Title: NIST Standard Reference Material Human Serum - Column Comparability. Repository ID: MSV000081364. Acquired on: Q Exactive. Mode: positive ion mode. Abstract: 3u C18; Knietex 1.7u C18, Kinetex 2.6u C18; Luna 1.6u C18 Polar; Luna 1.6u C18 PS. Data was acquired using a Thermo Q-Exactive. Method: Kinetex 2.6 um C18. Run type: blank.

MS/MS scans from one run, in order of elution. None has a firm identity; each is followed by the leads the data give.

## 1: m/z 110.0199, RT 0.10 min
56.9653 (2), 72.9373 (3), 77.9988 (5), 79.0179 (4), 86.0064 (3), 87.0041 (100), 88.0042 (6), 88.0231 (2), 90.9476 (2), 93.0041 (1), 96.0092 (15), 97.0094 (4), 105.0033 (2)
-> Likely magnesium adduct ion: MgC2H4N3O+.

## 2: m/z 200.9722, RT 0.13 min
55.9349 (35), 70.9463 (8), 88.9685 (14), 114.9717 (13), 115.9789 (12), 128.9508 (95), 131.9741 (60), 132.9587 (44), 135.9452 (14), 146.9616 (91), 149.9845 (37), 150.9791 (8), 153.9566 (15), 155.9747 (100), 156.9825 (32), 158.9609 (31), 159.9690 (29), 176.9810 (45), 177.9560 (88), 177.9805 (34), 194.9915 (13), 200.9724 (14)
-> Likely iron adduct ion: FeC5H7NO4+. This scan alone may not settle the call.

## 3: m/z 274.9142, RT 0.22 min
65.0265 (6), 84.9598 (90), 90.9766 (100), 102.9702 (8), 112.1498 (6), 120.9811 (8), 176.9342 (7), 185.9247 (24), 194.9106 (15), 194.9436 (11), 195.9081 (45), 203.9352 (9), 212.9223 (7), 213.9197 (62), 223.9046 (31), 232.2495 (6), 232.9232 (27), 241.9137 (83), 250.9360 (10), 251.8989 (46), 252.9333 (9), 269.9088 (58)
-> Likely inorganic or metal-containing ion.

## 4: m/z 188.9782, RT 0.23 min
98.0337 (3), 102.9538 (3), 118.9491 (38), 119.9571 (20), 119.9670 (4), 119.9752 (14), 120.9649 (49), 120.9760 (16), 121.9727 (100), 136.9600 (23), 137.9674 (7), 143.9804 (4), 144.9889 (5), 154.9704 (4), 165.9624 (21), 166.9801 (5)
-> Likely inorganic or metal-containing ion.

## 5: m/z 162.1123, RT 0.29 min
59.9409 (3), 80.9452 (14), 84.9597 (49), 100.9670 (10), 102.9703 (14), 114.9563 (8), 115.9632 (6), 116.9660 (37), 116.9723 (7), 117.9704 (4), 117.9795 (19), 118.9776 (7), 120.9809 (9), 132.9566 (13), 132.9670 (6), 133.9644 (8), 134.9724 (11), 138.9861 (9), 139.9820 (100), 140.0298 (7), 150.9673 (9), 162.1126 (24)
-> Ion formula C7H16NO3+; adduct and structure open. Some main peaks are unassigned, so the spectrum may be mixed.

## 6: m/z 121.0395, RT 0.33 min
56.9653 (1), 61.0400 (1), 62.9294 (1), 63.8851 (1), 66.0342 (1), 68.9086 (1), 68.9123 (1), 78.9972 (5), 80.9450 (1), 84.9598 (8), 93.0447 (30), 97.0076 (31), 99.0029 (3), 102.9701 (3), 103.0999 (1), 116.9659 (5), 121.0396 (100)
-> Ion formula C6H5N2O+; adduct and structure open.

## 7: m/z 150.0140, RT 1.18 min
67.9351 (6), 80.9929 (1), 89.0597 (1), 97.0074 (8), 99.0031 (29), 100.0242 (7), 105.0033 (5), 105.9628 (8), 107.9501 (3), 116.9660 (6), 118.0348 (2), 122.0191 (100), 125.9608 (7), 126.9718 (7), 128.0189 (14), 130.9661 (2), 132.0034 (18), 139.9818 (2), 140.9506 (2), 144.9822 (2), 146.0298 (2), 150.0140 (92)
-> Losses from the precursor: H2O to 132.0034, CO to 122.0191.

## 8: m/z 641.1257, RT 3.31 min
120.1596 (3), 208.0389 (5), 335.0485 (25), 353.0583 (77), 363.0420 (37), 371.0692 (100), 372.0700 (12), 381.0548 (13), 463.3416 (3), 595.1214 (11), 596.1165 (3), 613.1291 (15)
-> Losses from the precursor: CO to 613.1291, CH2O2 to 595.1214. Tentative formulas, best first: C29H25N2O15+ 0.21.

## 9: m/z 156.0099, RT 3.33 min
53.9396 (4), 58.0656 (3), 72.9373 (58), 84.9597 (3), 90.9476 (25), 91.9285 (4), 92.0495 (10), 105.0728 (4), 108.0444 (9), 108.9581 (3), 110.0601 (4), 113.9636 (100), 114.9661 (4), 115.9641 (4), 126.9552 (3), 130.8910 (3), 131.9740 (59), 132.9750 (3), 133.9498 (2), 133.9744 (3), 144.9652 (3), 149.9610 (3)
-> Likely inorganic or metal-containing ion.

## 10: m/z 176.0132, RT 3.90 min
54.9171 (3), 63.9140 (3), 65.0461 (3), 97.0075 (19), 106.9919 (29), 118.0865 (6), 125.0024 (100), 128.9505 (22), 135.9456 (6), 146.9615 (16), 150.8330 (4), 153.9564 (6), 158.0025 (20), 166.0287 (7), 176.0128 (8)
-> Losses from the precursor: H2O to 158.0025.

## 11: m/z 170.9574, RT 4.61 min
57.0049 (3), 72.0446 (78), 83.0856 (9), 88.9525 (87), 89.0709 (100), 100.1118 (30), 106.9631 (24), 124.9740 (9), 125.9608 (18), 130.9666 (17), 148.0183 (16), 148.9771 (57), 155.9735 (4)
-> No confident match or formula.

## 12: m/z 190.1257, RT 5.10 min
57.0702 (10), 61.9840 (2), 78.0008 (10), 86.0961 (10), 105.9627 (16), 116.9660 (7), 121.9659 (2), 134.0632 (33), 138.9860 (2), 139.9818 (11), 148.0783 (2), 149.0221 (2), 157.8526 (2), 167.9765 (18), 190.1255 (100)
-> Ion formula probably C9H20NOS+. This spectrum alone may not be enough to confirm it.
Assigned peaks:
57.0702: C4H9+
78.0008: CH4NOS+
86.0961: C5H12N+
134.0632: C5H12NOS+ loss of C4H8
148.0783: C6H14NOS+ loss of C3H6
190.1255: C9H20NOS+ (precursor)

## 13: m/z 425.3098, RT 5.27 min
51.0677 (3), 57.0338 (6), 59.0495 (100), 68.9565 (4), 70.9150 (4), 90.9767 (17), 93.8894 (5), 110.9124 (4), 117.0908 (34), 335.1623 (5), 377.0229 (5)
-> Ion formula probably C21H45O8+. Another ion of the same compound would help confirm this.
Assigned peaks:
57.0338: C3H5O+
59.0495: C3H7O+
117.0908: C6H13O2+

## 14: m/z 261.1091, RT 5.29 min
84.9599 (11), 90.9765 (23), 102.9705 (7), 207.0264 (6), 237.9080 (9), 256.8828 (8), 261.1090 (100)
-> Likely inorganic or metal-containing ion.

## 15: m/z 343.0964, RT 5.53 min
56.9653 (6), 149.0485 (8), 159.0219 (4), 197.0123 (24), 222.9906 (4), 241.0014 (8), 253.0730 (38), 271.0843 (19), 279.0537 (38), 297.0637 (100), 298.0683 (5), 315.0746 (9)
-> Likely metal adduct ion.

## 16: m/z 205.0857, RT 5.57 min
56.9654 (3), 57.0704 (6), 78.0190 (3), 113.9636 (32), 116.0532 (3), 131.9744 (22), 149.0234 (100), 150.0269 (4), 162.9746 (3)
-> Likely Monobutyl phthalate, CCCCOC(=O)c1ccccc1C(=O)O (C12H14O4, [M+H-H2O]+). Class: Benzene and substituted derivatives.
Ranked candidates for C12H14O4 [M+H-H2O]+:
Monobutyl phthalate, CCCCOC(=O)c1ccccc1C(=O)O (0.73)
other (0.27)
Assigned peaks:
57.0704: C4H9+ (piece *CCCC)
149.0234: C8H5O3+ (piece *C(=O)c1ccccc1C(=O)O)

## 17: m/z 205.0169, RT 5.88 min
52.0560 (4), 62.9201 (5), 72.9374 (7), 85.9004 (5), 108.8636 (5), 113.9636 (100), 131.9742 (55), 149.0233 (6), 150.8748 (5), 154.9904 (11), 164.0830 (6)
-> Likely inorganic or metal-containing ion.

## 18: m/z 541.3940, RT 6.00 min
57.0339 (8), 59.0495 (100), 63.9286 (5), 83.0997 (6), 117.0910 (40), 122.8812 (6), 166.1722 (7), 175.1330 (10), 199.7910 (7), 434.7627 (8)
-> [M+H]+ of C27H56O10; best candidate, uncertain: PPG (9), CC(O)COC(C)COC(C)COC(C)COC(C)COC(C)COC(C)COC(C)COC(C)CO. Class: Organooxygen compounds.
Ranked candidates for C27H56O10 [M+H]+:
PPG (9), CC(O)COC(C)COC(C)COC(C)COC(C)COC(C)COC(C)COC(C)COC(C)CO (0.59)
other (0.41)
Assigned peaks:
57.0339: C3H5O+
59.0495: C3H7O+
117.0910: C6H13O2+
175.1330: C9H19O3+

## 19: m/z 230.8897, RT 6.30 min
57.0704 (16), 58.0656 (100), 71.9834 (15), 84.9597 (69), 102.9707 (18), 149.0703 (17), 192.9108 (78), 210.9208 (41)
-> Likely inorganic or metal-containing ion.

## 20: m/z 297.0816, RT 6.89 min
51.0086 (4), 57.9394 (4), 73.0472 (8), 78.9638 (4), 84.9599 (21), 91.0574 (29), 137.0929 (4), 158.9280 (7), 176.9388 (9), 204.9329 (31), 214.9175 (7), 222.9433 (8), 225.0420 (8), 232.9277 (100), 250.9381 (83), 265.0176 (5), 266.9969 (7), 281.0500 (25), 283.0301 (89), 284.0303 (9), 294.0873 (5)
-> Likely iron adduct ion: FeC10H25O4S+.

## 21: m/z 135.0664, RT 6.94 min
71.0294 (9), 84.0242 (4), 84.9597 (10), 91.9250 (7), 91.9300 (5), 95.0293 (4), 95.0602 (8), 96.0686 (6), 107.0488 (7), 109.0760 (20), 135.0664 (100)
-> Ion formula probably C6H7N4+.

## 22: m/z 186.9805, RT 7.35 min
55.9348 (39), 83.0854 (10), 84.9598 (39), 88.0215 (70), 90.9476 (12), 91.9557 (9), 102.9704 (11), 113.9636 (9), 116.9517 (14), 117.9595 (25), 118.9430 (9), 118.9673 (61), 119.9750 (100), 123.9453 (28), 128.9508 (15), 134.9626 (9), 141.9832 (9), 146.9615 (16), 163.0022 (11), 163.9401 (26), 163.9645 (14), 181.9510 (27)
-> Likely inorganic or metal-containing ion.
